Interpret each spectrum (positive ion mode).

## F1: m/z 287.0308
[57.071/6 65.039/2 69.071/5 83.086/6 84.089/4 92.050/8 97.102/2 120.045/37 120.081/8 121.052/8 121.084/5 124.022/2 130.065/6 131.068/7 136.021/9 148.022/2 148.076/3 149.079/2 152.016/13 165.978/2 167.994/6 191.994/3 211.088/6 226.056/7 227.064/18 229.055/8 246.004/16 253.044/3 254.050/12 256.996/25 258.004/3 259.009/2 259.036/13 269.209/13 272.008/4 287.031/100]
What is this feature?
Ion formula probably C14H11N2OS2+. Estimated probability 0.84. Eluted at 10.7 min.
Peak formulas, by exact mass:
  65.039 = C5H5+
  92.050 = C6H6N+
  120.045 = C7H6NO+
  121.052 = C7H7NO+•
  124.022 = C6H6NS+
  130.065 = C9H8N+
  136.021 = C7H6NS+
  148.022 = C8H6NS+
  152.016 = C7H6NOS+
  165.978 = C7H4NS2+
  167.994 = C7H6NS2+
  191.994 = C9H6NS2+ (C5H5NO lost)
  211.088 = C13H11N2O+ (CS2 lost)
  226.056 = C13H10N2S+•
  227.064 = C13H11N2S+ (COS lost)
  246.004 = C12H8NOS2+ (C2H3N lost)
  253.044 = C14H9N2OS+ (H2S lost)
  256.996 = C13H7NOS2+•
  259.036 = C13H11N2S2+ (CO lost)
  272.008 = C13H8N2OS2+•
  287.031 = precursor

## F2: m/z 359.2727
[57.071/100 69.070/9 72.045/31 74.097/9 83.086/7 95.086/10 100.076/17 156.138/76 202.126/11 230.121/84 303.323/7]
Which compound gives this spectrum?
Fragments with one fitting formula: 156.138 C9H18NO+, 100.076 C5H10NO+, 95.086 C7H11+, 83.086 C6H11+, 72.045 C3H6NO+, 69.070 C5H9+. Eluted at 10.7 min.

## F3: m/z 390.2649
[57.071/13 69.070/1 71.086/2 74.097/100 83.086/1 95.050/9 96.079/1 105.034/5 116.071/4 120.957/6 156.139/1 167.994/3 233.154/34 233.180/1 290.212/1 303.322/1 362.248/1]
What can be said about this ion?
Tentative formulas, best first: C23H36NO4+ (score 0.51, explains 64%). If right, neutral C23H35NO4, [M+H]+. Under C23H36NO4+: fragment formulas: 233.154 C15H21O2+, 105.034 C7H5O+, 95.050 C6H7O+, 74.097 C4H12N+, 57.071 C4H9+. Eluted at 10.7 min.

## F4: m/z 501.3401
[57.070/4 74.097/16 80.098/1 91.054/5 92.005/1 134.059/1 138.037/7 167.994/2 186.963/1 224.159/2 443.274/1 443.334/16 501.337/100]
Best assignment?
Fragments with one fitting formula: 91.054 C7H7+, 74.097 C4H12N+, 57.070 C4H9+. Eluted at 10.7 min.

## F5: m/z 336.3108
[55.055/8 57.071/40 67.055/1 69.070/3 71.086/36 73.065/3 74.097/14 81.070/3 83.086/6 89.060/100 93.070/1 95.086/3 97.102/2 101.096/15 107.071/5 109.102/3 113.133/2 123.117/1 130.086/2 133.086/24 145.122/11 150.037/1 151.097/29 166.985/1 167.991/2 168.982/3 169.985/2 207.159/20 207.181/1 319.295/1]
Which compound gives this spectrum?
[M+NH4]+ of C18H38O4; probably Triethylene Glycol Monododecyl Ether, CCCCCCCCCCCCOCCOCCOCCO or a near isomer. Estimated probability 0.75. Eluted at 10.7 min.
Peak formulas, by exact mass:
  55.055 = C4H7+
  57.071 = C4H9+
  71.086 = C5H11+
  83.086 = C6H11+
  101.096 = C6H13O+
  107.071 = C4H11O3+
  145.122 = C8H17O2+
  151.097 = C6H15O4+
  207.159 = C10H23O4+
Chance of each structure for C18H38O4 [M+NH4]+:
  Triethylene Glycol Monododecyl Ether, CCCCCCCCCCCCOCCOCCOCCO: 75%
  2-[2-[2-(10-methylundecoxy)ethoxy]ethoxy]ethanol, CC(C)CCCCCCCCCOCCOCCOCCO: 3%
  something else: 22%

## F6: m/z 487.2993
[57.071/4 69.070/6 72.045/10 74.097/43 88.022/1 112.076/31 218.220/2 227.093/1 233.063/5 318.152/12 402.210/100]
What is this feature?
Fragments with one fitting formula: 112.076 C6H10NO+, 74.097 C4H12N+, 72.045 C3H6NO+, 69.070 C5H9+. Eluted at 10.7 min.

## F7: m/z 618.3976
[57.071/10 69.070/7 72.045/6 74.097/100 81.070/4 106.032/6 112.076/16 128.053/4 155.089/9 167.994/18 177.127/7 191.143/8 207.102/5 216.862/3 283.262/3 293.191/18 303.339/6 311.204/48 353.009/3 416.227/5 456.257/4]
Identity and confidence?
Fragments with one fitting formula: 112.076 C6H10NO+, 74.097 C4H12N+, 72.045 C3H6NO+, 69.070 C5H9+, 57.071 C4H9+. Eluted at 10.7 min.

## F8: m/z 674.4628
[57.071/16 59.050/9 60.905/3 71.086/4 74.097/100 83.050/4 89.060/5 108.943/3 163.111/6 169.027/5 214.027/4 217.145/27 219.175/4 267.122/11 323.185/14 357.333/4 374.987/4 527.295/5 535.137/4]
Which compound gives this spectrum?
Fragments with one fitting formula: 89.060 C4H9O2+, 74.097 C4H12N+. Eluted at 10.7 min.

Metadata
Acquired on: Q Exactive HF
Preparation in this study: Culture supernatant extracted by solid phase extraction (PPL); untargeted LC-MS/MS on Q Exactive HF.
This injection: material: culture supernatant; extract: solid phase extraction (PPL)
Dataset: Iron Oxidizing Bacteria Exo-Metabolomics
Tags: Non-targeted Metabolomics, Iron Oxidizing Bacteria, Exo-Metabolome
